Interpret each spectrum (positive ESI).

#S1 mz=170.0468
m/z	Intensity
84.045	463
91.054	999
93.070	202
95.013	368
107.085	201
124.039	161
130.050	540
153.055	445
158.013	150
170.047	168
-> Low-mass fragments fit 130.050 C5H8NO3+, 124.039 C6H6NO2+, 95.013 C5H3O2+, 93.070 C7H9+, 91.054 C7H7+, 84.045 C4H6NO+. Often a marker: 91.054 (benzyl or tropylium), 84.045 (glutamate or glutamine fragment); isomers are possible. tR 1.6 min.

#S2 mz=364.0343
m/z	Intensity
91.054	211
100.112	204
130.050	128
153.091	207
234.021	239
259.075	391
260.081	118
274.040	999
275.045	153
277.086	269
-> Low-mass fragments fit 130.050 C5H8NO3+, 100.112 C6H14N+, 91.054 C7H7+. Often a marker: 91.054 (benzyl or tropylium); isomers are possible. tR 1.6 min.

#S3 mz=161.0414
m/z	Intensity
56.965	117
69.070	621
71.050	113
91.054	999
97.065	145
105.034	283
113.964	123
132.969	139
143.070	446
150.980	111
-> Unknown. tR 1.6 min.

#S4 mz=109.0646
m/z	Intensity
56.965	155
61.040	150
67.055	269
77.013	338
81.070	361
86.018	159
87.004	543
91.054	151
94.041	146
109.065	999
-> Ion C7H9O+, likely [M+H]+ of C7H8O; structure open. tR 1.6 min.

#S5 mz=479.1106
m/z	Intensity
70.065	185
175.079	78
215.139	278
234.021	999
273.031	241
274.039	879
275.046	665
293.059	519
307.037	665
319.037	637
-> Low-mass fragments fit 70.065 C4H8N+. Often a marker: 70.065 (proline immonium); isomers are possible. tR 1.7 min.

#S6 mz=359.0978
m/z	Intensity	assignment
59.050	72	C3H7O+
85.028	104	C4H5O2+
111.044	355	C6H7O2+
139.075	146	C8H11O2+
149.060	114	C9H9O2+
165.055	999	C9H9O3+ (C6H10O7 lost)
165.091	107	C10H13O2+ (C5H6O8 lost)
183.065	479	C9H11O4+ (C6H8O6 lost)
217.038	139
234.021	116
-> Ion C15H19O10+, likely [M+H]+ of C15H18O10; structure open. Confidence 0.76. tR 1.7 min.

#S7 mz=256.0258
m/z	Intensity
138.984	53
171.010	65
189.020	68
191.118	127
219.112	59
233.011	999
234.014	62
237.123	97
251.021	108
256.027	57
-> Reads as iron adduct ion (FeC9H14NO4+). Confidence 0.76. tR 1.7 min.

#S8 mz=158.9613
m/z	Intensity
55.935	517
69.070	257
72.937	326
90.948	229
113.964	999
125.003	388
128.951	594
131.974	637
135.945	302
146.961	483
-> Likely inorganic or metal-containing ion. Confidence 0.80. tR 1.7 min.

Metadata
Species: Homo sapiens
Mass spectrometer: Q Exactive
Study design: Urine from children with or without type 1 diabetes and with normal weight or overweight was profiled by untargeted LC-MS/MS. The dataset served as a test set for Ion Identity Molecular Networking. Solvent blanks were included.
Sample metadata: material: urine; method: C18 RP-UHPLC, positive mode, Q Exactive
Study: IIN - Seed Urine Data
Tags: Urine, Diabetes, Human
